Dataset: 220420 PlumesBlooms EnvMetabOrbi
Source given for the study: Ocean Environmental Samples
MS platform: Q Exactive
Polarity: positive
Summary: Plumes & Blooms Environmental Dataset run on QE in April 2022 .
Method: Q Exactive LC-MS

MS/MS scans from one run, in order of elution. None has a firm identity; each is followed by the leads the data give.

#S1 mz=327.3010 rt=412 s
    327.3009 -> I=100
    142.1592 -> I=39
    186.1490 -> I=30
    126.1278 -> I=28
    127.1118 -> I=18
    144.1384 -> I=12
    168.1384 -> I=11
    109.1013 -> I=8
C19H39N2O2+; most likely C19H38N2O2 as [M+H]+. No structure assigned. Likely class: Carboxylic acids and derivatives.
Annotated peaks: 109.1013 C8H13+; 126.1278 C8H16N+; 127.1118 C8H15O+; 142.1592 C9H20N+; 144.1384 C8H18NO+; 168.1384 C10H18NO+; 186.1490 C10H20NO2+; 327.3009 C19H39N2O2+ (precursor)

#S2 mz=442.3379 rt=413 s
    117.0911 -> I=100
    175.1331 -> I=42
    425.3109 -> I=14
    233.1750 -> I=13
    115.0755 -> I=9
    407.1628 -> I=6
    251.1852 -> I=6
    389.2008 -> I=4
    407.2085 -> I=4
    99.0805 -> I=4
Likely PPG (7), CC(O)COC(C)COC(C)COC(C)COC(C)COC(C)COC(C)CO (C21H44O8, [M+NH4]+). Likely class: Organooxygen compounds.
Annotated peaks: 99.0805 C6H11O+; 115.0755 C6H11O2+; 117.0911 C6H13O2+; 175.1331 C9H19O3+; 233.1750 C12H25O4+; 251.1852 C12H27O5+; 425.3109 C21H45O8+ (NH3 lost)
Structure candidates for C21H44O8 [M+NH4]+, most likely first: PPG (7), CC(O)COC(C)COC(C)COC(C)COC(C)COC(C)COC(C)CO, p=0.73; CC(O)COCC(C)OCC(C)OCC(C)OCC(C)OCC(C)OCC(C)O, p=0.04; not listed, p=0.23

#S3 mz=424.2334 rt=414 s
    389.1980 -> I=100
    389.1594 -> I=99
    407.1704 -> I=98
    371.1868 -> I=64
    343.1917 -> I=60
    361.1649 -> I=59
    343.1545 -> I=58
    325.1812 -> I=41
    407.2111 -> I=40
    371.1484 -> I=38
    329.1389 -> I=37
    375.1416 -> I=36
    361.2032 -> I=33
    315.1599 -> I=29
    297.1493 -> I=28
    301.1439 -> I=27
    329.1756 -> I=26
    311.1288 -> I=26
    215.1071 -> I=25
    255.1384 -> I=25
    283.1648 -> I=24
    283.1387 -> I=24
C22H34NO7+; most likely C22H30O7 as [M+NH4]+. No structure assigned.
Annotated peaks: 215.1071 C14H15O2+; 297.1493 C19H21O3+; 311.1288 C19H19O4+; 315.1599 C19H23O4+; 325.1812 C21H25O3+ (CH9NO4 lost); 329.1389 C19H21O5+ (C3H13NO2 lost); 329.1756 C20H25O4+ (C2H9NO3 lost); 343.1545 C20H23O5+ (C2H11NO2 lost); 343.1917 C21H27O4+ (CH7NO3 lost); 361.1649 C20H25O6+ (C2H9NO lost)

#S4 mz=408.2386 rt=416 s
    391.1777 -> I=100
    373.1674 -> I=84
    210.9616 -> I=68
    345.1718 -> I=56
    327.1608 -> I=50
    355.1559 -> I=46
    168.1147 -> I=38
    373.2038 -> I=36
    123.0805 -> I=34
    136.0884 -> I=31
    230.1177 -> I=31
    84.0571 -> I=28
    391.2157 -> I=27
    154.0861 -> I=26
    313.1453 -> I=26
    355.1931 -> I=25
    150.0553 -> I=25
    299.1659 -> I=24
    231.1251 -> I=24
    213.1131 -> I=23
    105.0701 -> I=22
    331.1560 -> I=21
The ion is C22H34NO6+. This scan alone may not settle the call.

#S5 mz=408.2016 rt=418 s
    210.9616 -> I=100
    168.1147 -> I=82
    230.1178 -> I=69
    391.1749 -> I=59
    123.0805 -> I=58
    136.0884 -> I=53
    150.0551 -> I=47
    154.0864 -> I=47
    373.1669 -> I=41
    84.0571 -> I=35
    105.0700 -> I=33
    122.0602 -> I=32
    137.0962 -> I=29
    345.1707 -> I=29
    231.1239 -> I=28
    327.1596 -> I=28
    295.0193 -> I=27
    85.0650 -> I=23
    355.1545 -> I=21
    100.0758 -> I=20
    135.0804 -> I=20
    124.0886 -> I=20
Best ion formula, uncertain: C21H30NO7+.
Annotated peaks: 85.0650 C5H9O+; 105.0700 C8H9+; 123.0805 C8H11O+; 135.0804 C9H11O+; 136.0884 C9H12O+•; 137.0962 C9H13O+; 150.0551 C8H8NO2+; 154.0864 C8H12NO2+; 230.1178 C14H16NO2+; 327.1596 C20H23O4+ (CH7NO3 lost); 345.1707 C20H25O5+ (CH5NO2 lost); 355.1545 C21H23O5+ (2 H2O + NH3 lost); 391.1749 C21H27O7+ (NH3 lost)

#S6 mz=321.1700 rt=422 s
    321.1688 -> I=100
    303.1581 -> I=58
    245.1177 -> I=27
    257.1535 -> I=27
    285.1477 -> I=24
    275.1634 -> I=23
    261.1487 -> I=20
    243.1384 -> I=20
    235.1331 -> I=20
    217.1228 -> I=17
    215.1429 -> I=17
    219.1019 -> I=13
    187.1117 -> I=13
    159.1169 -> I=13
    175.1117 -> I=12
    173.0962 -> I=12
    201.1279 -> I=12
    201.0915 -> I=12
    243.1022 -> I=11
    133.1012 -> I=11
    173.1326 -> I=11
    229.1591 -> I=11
The ion is C18H25O5+.
Annotated peaks: 133.1012 C10H13+; 159.1169 C12H15+; 173.0962 C12H13O+; 173.1326 C13H17+; 175.1117 C12H15O+; 187.1117 C13H15O+; 201.0915 C13H13O2+; 201.1279 C14H17O+; 215.1429 C15H19O+; 217.1228 C14H17O2+; 219.1019 C13H15O3+; 229.1591 C16H21O+ (C2H4O4 lost); 235.1331 C14H19O3+ (C4H6O2 lost); 243.1022 C15H15O3+ (C3H10O2 lost); 243.1384 C16H19O2+ (C2H6O3 lost); 245.1177 C15H17O3+ (C3H8O2 lost); 257.1535 C17H21O2+ (CH2O2 + H2O lost); 261.1487 C16H21O3+ (C2H4O2 lost); 321.1688 C18H25O5+ (precursor)

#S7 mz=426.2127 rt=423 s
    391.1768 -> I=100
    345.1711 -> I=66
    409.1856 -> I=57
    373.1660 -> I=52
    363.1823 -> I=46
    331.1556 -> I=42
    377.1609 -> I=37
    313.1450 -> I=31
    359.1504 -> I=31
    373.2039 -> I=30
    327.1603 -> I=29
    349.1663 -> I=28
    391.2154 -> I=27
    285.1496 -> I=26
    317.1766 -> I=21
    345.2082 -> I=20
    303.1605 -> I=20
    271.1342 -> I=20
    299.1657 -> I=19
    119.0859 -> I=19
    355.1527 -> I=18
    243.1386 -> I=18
C21H32NO8+; most likely C21H28O8 as [M+NH4]+. No structure assigned.

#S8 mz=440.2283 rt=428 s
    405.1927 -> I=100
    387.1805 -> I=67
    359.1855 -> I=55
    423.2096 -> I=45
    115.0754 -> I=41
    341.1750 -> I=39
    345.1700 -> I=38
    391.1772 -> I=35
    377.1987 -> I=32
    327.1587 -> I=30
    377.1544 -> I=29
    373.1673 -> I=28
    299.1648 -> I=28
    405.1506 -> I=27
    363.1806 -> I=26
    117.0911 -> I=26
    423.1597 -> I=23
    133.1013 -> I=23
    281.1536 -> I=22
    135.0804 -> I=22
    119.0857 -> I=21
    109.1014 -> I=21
C22H34NO8+; most likely C22H30O8 as [M+NH4]+. No structure assigned.
Annotated peaks: 109.1014 C8H13+; 115.0754 C6H11O2+; 117.0911 C6H13O2+; 119.0857 C9H11+; 133.1013 C10H13+; 135.0804 C9H11O+; 281.1536 C19H21O2+; 299.1648 C19H23O3+; 327.1587 C20H23O4+; 341.1750 C21H25O4+ (CH9NO4 lost); 345.1700 C20H25O5+ (C2H9NO3 lost); 359.1855 C21H27O5+ (CH7NO3 lost); 363.1806 C20H27O6+ (C2H7NO2 lost); 387.1805 C22H27O6+ (2 H2O + NH3 lost)
